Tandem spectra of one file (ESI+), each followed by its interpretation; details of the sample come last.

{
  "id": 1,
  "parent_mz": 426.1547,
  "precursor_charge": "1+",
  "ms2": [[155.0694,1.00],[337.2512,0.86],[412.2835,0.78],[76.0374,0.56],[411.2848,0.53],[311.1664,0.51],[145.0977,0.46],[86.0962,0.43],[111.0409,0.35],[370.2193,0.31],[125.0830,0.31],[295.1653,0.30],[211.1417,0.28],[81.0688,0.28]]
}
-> Low-mass fragments fit 86.0962 C5H12N+. Often a marker: 86.0962 (leucine or isoleucine immonium); isomers are possible. Retention 33 s.

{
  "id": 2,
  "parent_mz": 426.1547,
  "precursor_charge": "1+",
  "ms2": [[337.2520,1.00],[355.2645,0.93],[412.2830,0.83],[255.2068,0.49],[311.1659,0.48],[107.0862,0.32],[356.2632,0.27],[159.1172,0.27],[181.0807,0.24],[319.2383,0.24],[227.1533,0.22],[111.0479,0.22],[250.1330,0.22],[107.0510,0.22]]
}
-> Low-mass fragments fit 159.1172 C12H15+, 107.0862 C8H11+. Retention 57 s.

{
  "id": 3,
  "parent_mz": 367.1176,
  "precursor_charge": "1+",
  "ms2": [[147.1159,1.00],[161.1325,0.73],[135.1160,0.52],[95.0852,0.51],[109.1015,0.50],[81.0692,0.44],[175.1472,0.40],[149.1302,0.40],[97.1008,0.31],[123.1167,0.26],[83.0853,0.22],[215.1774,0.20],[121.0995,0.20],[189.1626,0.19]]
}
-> Candidate ion formulas, none certain: C21H19O6+ (score 0.59, explains 75%). Under C21H19O6+: fragments: 95.0852 C7H11+, 83.0853 C6H11+, 81.0692 C6H9+. Retention 94 s.

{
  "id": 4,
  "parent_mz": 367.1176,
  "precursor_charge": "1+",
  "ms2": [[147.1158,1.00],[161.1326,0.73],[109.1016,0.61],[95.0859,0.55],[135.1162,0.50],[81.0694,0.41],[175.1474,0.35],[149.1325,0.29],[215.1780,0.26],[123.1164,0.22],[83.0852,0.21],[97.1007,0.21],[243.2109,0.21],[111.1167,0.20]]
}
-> Low-mass fragments fit 161.1326 C12H17+, 149.1325 C11H17+, 147.1158 C11H15+, 135.1162 C10H15+, 123.1164 C9H15+, 111.1167 C8H15+, 109.1016 C8H13+, 97.1007 C7H13+, 95.0859 C7H11+, 83.0852 C6H11+, 81.0694 C6H9+. Candidate ion formulas, none certain: C22H23OS2+ (score 0.13, explains 80%). Retention 160 s.

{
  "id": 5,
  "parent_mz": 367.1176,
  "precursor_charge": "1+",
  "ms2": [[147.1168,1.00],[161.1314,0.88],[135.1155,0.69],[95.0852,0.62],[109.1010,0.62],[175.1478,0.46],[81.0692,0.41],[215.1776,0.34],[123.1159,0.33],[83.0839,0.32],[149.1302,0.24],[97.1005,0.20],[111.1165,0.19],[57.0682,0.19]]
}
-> Candidate ion formulas, none certain: C21H19O6+ (score 0.61, explains 68%). Under C21H19O6+: fragments: 95.0852 C7H11+, 81.0692 C6H9+. Retention 224 s.

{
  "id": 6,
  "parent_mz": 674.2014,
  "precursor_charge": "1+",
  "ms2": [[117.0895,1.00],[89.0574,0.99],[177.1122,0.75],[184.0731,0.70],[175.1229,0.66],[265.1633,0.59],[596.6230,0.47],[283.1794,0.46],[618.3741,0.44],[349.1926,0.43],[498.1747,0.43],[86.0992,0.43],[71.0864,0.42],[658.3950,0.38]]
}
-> Unassigned. Retention 278 s.

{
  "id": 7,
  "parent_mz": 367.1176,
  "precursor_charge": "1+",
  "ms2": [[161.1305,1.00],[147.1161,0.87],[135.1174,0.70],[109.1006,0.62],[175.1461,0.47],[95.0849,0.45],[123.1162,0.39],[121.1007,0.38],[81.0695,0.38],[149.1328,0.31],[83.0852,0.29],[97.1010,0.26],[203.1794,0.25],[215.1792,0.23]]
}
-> Low-mass fragments fit 149.1328 C11H17+, 147.1161 C11H15+, 135.1174 C10H15+, 123.1162 C9H15+, 121.1007 C9H13+, 109.1006 C8H13+, 97.1010 C7H13+, 95.0849 C7H11+, 83.0852 C6H11+, 81.0695 C6H9+. Retention 287 s.

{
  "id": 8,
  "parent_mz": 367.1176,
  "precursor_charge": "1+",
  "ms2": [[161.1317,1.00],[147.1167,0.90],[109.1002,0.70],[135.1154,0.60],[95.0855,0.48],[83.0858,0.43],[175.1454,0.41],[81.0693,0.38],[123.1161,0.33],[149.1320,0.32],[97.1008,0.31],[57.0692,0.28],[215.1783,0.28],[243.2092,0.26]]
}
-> Candidate ion formulas, none certain: C21H19O6+ (score 0.52, explains 68%); C22H23OS2+ (score 0.11, explains 77%). Under C21H19O6+: main product ions: 95.0855 C7H11+, 83.0858 C6H11+, 81.0693 C6H9+, 57.0692 C4H9+. Retention 333 s.

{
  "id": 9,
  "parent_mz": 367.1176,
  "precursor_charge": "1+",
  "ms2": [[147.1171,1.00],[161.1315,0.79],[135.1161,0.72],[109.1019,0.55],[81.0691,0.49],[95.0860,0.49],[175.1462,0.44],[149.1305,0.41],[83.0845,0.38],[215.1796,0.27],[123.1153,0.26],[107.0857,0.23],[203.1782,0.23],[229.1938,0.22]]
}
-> Low-mass fragments fit 161.1315 C12H17+, 147.1171 C11H15+, 135.1161 C10H15+, 109.1019 C8H13+, 107.0857 C8H11+, 95.0860 C7H11+, 83.0845 C6H11+, 81.0691 C6H9+. Retention 365 s.

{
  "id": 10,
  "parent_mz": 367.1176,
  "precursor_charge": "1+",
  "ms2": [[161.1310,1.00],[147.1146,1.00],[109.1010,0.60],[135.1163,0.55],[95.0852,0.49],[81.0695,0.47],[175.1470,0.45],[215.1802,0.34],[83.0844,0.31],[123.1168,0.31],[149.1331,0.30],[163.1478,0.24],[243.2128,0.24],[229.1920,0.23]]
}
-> Low-mass fragments fit 163.1478 C12H19+, 149.1331 C11H17+, 135.1163 C10H15+, 123.1168 C9H15+, 109.1010 C8H13+, 95.0852 C7H11+, 83.0844 C6H11+, 81.0695 C6H9+. Retention 467 s.

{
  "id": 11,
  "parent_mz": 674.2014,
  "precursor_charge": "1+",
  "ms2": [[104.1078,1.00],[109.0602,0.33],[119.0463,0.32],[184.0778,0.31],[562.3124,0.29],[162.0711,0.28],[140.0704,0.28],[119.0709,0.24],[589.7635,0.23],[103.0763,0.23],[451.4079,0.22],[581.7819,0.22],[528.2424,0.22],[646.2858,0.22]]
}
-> Low-mass fragments fit 140.0704 C7H10NO2+, 119.0709 C5H11O3+. Retention 489 s.

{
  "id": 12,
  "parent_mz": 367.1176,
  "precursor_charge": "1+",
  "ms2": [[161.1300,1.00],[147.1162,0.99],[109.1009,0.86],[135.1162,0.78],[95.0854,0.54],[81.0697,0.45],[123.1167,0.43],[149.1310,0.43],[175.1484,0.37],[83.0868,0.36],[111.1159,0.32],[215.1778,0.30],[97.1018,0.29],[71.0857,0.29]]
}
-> Low-mass fragments fit 147.1162 C11H15+, 135.1162 C10H15+, 123.1167 C9H15+, 111.1159 C8H15+, 109.1009 C8H13+, 97.1018 C7H13+, 95.0854 C7H11+, 81.0697 C6H9+, 71.0857 C5H11+. Retention 502 s.

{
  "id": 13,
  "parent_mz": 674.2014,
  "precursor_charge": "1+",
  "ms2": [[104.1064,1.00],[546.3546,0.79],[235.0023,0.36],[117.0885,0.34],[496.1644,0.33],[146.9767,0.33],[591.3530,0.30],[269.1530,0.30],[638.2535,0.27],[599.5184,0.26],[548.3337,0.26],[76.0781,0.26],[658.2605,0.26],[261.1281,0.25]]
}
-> Low-mass fragments fit 104.1064 C5H14NO+. Often a marker: 104.1064 (choline); isomers are possible. Retention 524 s.

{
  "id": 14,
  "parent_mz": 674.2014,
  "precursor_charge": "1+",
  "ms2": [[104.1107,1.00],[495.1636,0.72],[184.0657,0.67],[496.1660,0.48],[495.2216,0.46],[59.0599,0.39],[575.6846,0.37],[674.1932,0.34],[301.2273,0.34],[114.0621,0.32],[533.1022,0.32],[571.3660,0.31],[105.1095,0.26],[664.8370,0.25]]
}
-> Low-mass fragments fit 59.0599 C2H7N2+. Retention 595 s.

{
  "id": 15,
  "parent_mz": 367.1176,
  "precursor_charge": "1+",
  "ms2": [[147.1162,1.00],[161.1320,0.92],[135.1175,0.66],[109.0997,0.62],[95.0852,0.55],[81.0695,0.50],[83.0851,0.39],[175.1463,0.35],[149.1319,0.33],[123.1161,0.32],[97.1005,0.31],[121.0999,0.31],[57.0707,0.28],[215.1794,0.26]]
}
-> Low-mass fragments fit 161.1320 C12H17+, 149.1319 C11H17+, 147.1162 C11H15+, 135.1175 C10H15+, 123.1161 C9H15+, 97.1005 C7H13+, 95.0852 C7H11+, 83.0851 C6H11+, 81.0695 C6H9+, 57.0707 C4H9+. Candidate ion formulas, none certain: C22H23OS2+ (score 0.11, explains 77%). Retention 604 s.

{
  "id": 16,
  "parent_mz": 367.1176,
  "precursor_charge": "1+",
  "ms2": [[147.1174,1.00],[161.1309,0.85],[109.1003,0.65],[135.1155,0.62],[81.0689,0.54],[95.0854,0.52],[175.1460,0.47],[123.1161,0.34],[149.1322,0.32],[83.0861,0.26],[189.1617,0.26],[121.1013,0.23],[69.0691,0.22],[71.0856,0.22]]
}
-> Low-mass fragments fit 149.1322 C11H17+, 123.1161 C9H15+, 121.1013 C9H13+, 109.1003 C8H13+, 95.0854 C7H11+, 83.0861 C6H11+, 81.0689 C6H9+, 71.0856 C5H11+, 69.0691 C5H9+. Retention 632 s.

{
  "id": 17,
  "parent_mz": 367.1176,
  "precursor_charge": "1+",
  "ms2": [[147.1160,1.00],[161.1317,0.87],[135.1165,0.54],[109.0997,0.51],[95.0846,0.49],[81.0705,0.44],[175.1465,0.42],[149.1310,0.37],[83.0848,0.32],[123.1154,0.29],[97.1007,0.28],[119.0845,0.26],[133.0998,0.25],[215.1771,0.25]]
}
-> Low-mass fragments fit 161.1317 C12H17+, 147.1160 C11H15+, 135.1165 C10H15+, 119.0845 C9H11+, 97.1007 C7H13+, 95.0846 C7H11+, 83.0848 C6H11+, 81.0705 C6H9+. Retention 741 s.

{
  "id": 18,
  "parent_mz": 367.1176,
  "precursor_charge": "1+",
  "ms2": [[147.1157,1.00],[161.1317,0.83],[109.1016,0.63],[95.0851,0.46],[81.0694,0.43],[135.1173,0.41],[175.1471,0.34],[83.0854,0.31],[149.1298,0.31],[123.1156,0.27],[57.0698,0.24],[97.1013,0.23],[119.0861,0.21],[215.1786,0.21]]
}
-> Candidate ion formulas, none certain: C21H19O6+ (score 0.69, explains 73%). Under C21H19O6+: assigned ions: 119.0861 C9H11+, 95.0851 C7H11+, 83.0854 C6H11+, 81.0694 C6H9+, 57.0698 C4H9+. Retention 773 s.

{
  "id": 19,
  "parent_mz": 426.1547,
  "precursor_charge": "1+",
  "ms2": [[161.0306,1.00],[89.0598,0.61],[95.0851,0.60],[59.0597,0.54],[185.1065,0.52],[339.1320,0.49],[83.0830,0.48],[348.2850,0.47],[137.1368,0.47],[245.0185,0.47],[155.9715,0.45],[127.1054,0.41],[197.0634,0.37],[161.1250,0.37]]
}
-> Low-mass fragments fit 95.0851 C7H11+, 89.0598 C4H9O2+, 59.0597 C2H7N2+. Often a marker: 89.0598 (polyethylene glycol unit); isomers are possible. Retention 860 s.

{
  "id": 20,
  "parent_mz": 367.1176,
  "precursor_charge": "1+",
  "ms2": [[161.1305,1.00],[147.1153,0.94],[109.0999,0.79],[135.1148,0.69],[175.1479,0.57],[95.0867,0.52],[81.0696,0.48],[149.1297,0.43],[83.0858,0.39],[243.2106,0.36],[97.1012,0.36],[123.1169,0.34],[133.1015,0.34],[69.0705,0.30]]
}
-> Low-mass fragments fit 133.1015 C10H13+, 123.1169 C9H15+, 97.1012 C7H13+, 83.0858 C6H11+, 81.0696 C6H9+, 69.0705 C5H9+. Retention 875 s.

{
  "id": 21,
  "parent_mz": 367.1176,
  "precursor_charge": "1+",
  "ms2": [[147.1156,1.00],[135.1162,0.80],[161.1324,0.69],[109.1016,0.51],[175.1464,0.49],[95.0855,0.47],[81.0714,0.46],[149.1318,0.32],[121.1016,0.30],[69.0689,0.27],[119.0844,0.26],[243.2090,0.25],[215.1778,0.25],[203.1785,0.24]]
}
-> Candidate ion formulas, none certain: C21H19O6+ (score 0.56, explains 68%); C22H23OS2+ (score 0.10, explains 72%). Under C21H19O6+: main product ions: 121.1016 C9H13+, 119.0844 C9H11+, 95.0855 C7H11+, 69.0689 C5H9+. Retention 938 s.

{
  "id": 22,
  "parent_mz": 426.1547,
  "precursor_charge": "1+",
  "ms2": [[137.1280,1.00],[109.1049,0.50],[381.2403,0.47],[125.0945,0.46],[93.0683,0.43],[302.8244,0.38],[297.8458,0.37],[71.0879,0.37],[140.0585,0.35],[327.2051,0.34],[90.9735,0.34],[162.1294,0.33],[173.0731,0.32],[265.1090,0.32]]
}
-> Not annotated. Retention 979 s.

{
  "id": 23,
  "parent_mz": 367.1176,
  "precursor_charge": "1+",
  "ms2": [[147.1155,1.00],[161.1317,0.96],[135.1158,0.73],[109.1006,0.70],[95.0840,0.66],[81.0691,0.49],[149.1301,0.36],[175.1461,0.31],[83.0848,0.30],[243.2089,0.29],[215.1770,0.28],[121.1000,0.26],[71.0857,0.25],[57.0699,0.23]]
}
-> Low-mass fragments fit 161.1317 C12H17+, 135.1158 C10H15+, 121.1000 C9H13+, 109.1006 C8H13+, 83.0848 C6H11+, 81.0691 C6H9+, 71.0857 C5H11+, 57.0699 C4H9+. Retention 1005 s.

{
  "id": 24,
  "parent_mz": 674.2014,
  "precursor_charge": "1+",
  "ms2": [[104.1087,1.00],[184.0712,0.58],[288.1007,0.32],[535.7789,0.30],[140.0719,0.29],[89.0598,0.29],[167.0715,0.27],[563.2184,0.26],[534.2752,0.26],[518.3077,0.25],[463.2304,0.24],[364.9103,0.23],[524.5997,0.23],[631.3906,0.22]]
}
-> Low-mass fragments fit 89.0598 C4H9O2+. Often a marker: 89.0598 (polyethylene glycol unit); isomers are possible. Retention 1010 s.

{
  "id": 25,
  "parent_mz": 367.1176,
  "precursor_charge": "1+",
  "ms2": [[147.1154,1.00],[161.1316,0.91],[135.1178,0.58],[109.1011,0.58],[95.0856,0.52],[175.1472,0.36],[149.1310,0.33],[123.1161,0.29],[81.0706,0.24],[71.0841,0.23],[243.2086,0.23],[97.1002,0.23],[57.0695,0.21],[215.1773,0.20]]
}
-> Low-mass fragments fit 161.1316 C12H17+, 123.1161 C9H15+, 109.1011 C8H13+, 97.1002 C7H13+, 95.0856 C7H11+, 81.0706 C6H9+, 57.0695 C4H9+. Retention 1040 s.

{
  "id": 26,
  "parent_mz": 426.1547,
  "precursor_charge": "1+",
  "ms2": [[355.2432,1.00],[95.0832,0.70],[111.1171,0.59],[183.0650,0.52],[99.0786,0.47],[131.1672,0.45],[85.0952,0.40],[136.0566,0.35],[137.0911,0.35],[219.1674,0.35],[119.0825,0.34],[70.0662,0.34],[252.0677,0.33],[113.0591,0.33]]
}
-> Low-mass fragments fit 111.1171 C8H15+. Retention 1071 s.

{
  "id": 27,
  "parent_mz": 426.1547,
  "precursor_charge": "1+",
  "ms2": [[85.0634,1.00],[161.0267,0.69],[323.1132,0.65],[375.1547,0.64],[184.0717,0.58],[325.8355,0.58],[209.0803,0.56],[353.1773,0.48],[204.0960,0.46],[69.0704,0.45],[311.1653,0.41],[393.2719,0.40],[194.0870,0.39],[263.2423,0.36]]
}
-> Low-mass fragments fit 69.0704 C5H9+. Retention 1102 s.

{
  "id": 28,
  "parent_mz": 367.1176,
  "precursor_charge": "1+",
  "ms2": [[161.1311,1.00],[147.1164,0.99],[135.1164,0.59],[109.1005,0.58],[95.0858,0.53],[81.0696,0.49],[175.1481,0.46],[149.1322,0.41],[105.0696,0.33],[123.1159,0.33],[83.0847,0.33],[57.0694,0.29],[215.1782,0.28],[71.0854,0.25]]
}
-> Candidate ion formulas, none certain: C21H19O6+ (score 0.69, explains 77%). Under C21H19O6+: main product ions: 105.0696 C8H9+, 95.0858 C7H11+, 83.0847 C6H11+, 81.0696 C6H9+, 71.0854 C5H11+, 57.0694 C4H9+. Retention 1139 s.

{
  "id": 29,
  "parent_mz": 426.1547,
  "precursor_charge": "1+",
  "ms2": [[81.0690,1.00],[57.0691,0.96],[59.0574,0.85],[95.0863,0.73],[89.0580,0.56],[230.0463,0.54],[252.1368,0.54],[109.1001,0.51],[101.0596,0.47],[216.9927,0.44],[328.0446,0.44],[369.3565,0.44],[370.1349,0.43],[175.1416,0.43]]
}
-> Ion formula probably C23H24NO7+. Much of the strong signal is not assigned to this ion. Retention 1152 s.

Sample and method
Sample origin: Homo sapiens
Acquired on: 6520 Quadrupole Time-of-Flight LC/MS
Preparation in this study: Curcumin incubated with human liver microsomes in vitro; analysed by LC-QTOF MS on an Agilent 6520.
Study design: In vitro metabolism of curcumin by human liver microsomes, analysed by LC-MS to detect curcumin metabolites.
Run details: material: human liver microsomes; treatment: curcumin; setting: in vitro incubation
Project: curcumin metabolite by human liver microsomes in vitro
